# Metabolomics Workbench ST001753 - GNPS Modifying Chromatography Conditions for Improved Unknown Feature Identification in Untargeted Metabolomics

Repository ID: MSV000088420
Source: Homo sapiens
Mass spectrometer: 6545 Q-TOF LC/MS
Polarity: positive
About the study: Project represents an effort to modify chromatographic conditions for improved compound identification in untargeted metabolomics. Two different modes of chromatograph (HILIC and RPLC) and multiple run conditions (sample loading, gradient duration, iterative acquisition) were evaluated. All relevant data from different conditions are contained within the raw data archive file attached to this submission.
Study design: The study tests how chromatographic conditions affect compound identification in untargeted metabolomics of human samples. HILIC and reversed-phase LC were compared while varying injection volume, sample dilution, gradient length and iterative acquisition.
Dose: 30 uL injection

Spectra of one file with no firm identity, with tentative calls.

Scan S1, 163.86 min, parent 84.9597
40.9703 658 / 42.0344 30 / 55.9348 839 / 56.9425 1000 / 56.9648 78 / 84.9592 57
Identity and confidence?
Likely inorganic or metal-containing ion. (p = 0.80)

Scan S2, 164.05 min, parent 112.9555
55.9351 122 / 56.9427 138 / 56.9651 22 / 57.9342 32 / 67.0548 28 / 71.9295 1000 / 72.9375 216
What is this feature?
Likely inorganic or metal-containing ion. (p = 0.80)

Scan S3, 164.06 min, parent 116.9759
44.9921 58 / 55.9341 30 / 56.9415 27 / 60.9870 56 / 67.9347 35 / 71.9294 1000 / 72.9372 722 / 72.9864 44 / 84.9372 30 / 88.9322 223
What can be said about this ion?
Likely inorganic or metal-containing ion. (p = 0.80)

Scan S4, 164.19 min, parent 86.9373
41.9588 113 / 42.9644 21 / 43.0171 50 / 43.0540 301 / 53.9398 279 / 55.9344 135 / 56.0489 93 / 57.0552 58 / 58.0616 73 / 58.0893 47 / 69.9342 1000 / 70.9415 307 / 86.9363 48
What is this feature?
No confident formula. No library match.

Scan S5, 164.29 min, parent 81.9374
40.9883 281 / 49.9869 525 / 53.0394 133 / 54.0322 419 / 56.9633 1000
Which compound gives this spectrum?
Likely inorganic or metal-containing ion. A better scan would help confirm this. (p = 0.78)

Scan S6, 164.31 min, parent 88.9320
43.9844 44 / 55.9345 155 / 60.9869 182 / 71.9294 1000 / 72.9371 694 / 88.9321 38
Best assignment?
Likely inorganic or metal-containing ion. (p = 0.80)

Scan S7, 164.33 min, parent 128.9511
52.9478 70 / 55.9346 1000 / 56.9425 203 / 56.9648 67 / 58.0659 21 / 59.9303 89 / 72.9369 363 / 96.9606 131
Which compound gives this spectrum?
Likely inorganic or metal-containing ion. (p = 0.80)

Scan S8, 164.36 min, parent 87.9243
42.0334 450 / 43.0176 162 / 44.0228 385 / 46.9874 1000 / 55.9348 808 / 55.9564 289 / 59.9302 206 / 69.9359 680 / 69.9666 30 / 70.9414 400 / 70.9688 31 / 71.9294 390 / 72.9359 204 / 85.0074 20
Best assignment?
Likely inorganic or metal-containing ion. (p = 0.80)
